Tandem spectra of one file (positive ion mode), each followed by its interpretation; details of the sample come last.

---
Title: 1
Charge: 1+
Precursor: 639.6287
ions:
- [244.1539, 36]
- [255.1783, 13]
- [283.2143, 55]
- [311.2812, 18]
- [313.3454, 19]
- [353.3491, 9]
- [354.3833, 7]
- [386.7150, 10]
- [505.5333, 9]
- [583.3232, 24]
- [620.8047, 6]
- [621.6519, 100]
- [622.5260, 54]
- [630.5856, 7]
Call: Tentative composition C41H83O4+. This scan alone may not settle the call. Some main peaks are unassigned, so the spectrum may be mixed. Observed at 64.7 min.

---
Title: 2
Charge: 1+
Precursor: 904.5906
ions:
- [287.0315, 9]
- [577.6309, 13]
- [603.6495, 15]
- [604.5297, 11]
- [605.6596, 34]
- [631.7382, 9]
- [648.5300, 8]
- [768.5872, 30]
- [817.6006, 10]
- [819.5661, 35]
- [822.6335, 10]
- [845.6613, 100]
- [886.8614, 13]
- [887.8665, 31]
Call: Tentative composition C47H87NO13P+. Observed at 64.7 min.

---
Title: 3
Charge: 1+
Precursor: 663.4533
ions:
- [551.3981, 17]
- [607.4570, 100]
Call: Ion formula C42H64O4P+; adduct and structure open. This scan alone may not settle the call. Some main peaks are unassigned, so the spectrum may be mixed. Observed at 64.8 min.

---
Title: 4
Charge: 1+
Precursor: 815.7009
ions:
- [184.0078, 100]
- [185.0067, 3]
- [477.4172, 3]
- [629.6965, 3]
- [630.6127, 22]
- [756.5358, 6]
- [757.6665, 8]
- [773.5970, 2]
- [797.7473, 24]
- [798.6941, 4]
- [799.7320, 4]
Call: Tentative composition C47H96N2O6P+. This scan alone may not settle the call. Observed at 64.8 min.

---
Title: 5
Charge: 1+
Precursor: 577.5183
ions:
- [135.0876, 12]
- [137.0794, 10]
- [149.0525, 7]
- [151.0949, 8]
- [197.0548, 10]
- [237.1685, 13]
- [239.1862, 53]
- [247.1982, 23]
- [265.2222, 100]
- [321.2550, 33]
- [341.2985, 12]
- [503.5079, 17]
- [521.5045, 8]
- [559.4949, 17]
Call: Tentative composition C37H69O4+. This scan alone may not settle the call. Some main peaks are unassigned, so the spectrum may be mixed. Observed at 64.8 min.

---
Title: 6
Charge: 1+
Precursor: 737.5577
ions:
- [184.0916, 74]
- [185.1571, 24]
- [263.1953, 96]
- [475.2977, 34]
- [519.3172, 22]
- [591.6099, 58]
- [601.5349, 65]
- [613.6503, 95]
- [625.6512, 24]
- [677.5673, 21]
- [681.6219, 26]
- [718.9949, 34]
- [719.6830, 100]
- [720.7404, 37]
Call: Tentative composition C42H78N2O6P+. This scan alone may not settle the call. Observed at 64.8 min.

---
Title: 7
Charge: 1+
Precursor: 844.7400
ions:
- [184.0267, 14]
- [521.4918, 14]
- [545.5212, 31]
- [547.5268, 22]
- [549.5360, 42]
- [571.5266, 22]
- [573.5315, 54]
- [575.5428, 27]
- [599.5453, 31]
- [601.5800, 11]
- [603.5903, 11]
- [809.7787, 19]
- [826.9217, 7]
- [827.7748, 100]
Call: Tentative composition C53H98NO6+. This scan alone may not settle the call. Observed at 65.2 min.

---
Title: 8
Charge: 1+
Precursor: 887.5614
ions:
- [184.0148, 5]
- [282.9822, 70, "C5H9NaO10P+"]
- [341.3768, 3]
- [343.2773, 3]
- [603.3887, 3]
- [605.6083, 32]
- [627.5710, 100]
- [628.6946, 3]
- [631.5697, 3]
- [633.5406, 3]
- [645.6962, 6]
- [746.8217, 7]
- [869.7776, 5]
- [870.8074, 3]
Call: Likely formula C45H85O13P ([M+Na]+, ion C45H85NaO13P+). Likely class: Glycerophospholipids. This scan alone may not settle the call. Estimated probability 0.93. Observed at 65.2 min.

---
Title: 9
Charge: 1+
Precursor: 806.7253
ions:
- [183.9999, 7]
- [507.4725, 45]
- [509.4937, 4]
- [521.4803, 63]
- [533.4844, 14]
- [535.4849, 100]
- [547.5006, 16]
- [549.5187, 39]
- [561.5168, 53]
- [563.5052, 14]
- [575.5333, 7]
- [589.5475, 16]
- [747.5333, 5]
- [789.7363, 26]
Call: Ion formula C50H96NO6+; adduct and structure open. This scan alone may not settle the call. Observed at 65.3 min.

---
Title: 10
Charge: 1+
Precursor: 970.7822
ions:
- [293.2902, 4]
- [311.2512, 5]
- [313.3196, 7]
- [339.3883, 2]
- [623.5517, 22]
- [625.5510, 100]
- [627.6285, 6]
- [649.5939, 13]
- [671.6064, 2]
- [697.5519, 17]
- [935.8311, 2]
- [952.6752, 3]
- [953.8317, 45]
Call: Tentative composition C63H104NO6+. Observed at 65.3 min.

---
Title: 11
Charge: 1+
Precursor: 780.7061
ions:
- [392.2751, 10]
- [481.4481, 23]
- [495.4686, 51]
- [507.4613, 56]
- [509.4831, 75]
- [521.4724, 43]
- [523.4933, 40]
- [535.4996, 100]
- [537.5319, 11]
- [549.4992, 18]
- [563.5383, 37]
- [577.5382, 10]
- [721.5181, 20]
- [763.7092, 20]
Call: Ion formula C48H94NO6+; adduct and structure open. This scan alone may not settle the call. Observed at 65.4 min.

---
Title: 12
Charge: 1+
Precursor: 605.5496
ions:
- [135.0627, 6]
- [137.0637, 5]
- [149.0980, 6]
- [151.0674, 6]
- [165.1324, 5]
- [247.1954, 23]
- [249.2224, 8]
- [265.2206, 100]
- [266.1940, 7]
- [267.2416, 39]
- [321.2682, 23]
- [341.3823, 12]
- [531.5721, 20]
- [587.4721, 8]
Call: Tentative composition C39H73O4+. This scan alone may not settle the call. Some main peaks are unassigned, so the spectrum may be mixed. Observed at 65.7 min.

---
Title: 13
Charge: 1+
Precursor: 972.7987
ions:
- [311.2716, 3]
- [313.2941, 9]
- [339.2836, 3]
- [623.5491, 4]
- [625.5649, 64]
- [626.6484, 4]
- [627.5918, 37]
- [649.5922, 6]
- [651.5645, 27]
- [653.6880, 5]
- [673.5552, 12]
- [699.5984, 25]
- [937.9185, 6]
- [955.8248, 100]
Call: Tentative composition C63H106NO6+. Observed at 65.8 min.

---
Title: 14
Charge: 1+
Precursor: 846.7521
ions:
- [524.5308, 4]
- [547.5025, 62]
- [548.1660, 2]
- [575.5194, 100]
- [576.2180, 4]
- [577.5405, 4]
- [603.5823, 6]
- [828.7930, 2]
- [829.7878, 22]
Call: Ion formula C53H100NO6+; adduct and structure open. This scan alone may not settle the call. Observed at 65.8 min.

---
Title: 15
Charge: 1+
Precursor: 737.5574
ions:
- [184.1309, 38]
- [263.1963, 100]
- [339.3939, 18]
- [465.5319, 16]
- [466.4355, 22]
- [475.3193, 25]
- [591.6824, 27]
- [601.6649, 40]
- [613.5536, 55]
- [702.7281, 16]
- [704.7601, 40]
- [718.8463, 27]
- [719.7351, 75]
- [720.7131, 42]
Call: Tentative composition C42H78N2O6P+. This scan alone may not settle the call. Observed at 65.9 min.

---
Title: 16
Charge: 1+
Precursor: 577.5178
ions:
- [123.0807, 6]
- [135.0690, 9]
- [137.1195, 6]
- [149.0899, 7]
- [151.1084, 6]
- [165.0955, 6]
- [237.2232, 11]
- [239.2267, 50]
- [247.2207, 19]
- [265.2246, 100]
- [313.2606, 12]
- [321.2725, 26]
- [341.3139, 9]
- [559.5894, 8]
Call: Ion formula C37H69O4+; adduct and structure open. This scan alone may not settle the call. Some main peaks are unassigned, so the spectrum may be mixed. Observed at 65.9 min.

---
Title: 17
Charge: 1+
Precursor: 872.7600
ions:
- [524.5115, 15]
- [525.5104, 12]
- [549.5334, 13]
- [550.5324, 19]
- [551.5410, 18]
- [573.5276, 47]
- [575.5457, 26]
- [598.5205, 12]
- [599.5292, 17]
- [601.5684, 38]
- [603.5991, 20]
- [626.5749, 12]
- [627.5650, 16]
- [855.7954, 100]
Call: Tentative composition C55H100NO6+. What was isolated is the M+2 isotope of that ion. Observed at 66.0 min.

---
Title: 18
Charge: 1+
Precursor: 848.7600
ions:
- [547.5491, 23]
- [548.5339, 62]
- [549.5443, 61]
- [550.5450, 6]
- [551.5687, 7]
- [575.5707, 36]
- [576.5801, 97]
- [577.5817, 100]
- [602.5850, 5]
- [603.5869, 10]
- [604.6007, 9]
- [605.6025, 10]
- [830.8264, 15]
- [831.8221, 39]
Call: Tentative composition C53H100NO6+. What was isolated is the M+2 isotope of that ion. Observed at 66.0 min.

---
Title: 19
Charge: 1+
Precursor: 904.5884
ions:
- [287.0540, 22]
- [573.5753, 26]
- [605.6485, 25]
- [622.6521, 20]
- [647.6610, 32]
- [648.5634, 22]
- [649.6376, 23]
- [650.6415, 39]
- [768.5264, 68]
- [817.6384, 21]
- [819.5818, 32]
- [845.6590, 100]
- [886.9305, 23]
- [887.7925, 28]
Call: Tentative composition C47H87NO13P+. Observed at 66.0 min.

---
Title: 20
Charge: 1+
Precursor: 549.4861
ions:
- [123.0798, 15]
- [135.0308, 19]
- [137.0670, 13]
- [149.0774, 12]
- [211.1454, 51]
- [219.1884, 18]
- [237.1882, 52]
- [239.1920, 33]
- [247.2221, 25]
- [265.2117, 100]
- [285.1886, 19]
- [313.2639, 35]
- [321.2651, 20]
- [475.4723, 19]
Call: Ion formula C35H65O4+; adduct and structure open. This scan alone may not settle the call. Some main peaks are unassigned, so the spectrum may be mixed. Observed at 66.0 min.

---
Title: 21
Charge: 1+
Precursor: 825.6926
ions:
- [521.4909, 9]
- [543.4734, 78, "C34H64NaO3+"]
- [544.4819, 21]
- [549.5451, 13]
- [552.5804, 6]
- [569.5042, 27]
- [570.5253, 9]
- [571.5091, 100, "C38H67O3+"]
- [572.5137, 30]
- [575.5320, 8]
- [597.5354, 63]
- [598.5371, 18]
- [599.6234, 8]
- [625.5641, 12]
Call: Likely formula C51H94O6 ([M+Na]+, ion C51H94NaO6+). This scan alone may not settle the call. Estimated probability 0.92. Observed at 66.1 min.

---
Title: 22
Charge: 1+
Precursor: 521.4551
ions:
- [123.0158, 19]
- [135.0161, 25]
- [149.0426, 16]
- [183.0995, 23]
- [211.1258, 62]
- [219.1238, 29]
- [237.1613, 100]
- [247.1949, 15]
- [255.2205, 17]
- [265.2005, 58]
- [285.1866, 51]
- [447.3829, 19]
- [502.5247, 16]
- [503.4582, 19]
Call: Ion formula C33H61O4+; adduct and structure open. This scan alone may not settle the call. Some main peaks are unassigned, so the spectrum may be mixed. Observed at 66.1 min.

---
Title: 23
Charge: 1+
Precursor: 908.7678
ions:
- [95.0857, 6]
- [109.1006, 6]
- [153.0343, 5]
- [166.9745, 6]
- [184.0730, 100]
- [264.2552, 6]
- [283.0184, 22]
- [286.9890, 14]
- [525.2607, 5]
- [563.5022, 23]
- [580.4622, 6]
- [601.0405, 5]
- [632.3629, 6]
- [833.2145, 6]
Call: Small ions: 109.1006 C8H13+, 95.0857 C7H11+. Observed at 66.2 min.

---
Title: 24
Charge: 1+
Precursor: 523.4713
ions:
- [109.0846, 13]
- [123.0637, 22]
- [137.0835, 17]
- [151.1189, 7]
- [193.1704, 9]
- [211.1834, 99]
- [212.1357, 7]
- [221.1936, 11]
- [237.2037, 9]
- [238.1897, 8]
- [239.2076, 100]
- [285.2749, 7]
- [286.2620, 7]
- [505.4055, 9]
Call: Ion formula C33H63O4+; adduct and structure open. This scan alone may not settle the call. Observed at 66.3 min.

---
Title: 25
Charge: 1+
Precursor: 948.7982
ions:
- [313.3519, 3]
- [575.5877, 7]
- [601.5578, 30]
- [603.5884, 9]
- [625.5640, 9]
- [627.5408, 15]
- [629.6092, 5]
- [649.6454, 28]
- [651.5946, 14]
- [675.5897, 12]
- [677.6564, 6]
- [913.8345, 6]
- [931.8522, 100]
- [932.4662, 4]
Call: Tentative composition C61H106NO6+. Some main peaks are unassigned, so the spectrum may be mixed. Observed at 66.3 min.

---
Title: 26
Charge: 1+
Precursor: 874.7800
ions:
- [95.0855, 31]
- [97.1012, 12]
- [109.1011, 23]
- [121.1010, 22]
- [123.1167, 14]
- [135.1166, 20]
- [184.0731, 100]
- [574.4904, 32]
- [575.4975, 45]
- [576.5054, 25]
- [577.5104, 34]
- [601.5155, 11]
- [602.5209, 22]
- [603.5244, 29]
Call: Small ions: 135.1166 C10H15+, 123.1167 C9H15+, 121.1010 C9H13+, 109.1011 C8H13+, 97.1012 C7H13+, 95.0855 C7H11+. Observed at 66.4 min.

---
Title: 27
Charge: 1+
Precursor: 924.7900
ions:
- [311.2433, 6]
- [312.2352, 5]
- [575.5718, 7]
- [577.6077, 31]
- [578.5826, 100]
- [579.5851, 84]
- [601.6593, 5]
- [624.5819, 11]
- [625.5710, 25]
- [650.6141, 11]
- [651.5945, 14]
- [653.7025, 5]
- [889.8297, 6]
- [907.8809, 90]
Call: Tentative composition C59H104NO6+. What was isolated is the M+2 isotope of that ion. Observed at 66.7 min.

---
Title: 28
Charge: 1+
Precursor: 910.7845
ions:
- [282.9630, 8]
- [313.1875, 7]
- [563.5165, 40, "C40H67O+"]
- [577.5233, 13, "C40H67NO+•"]
- [589.5426, 20]
- [611.5341, 13]
- [625.5279, 25]
- [628.5667, 5, "C41H74NO3+"]
- [637.5417, 25, "C39H73O6+"]
- [649.5656, 7]
- [650.5472, 40]
- [651.5760, 9]
- [875.7675, 5]
- [893.7980, 100]
Call: Tentative composition C58H104NO6+. Estimated probability 0.80. Observed at 66.7 min.

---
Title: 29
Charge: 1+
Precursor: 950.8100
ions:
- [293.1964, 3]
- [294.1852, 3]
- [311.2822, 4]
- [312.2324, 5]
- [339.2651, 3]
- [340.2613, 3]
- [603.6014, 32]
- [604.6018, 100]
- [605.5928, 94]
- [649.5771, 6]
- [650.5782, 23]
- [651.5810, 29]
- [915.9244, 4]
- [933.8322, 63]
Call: Tentative composition C61H108NO6+. This scan alone may not settle the call. Observed at 66.7 min.

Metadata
Source: Homo sapiens
MS platform: LTQ Orbitrap Velos
Preparation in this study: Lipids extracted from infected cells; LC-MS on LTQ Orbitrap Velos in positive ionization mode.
This injection: material: cells; method: lipidomics, positive ionization, LTQ Orbitrap Velos; time: 48 h post-infection; treatment: icSARS-CoV infection; dose: MOI 5; strain: 2B4
Study: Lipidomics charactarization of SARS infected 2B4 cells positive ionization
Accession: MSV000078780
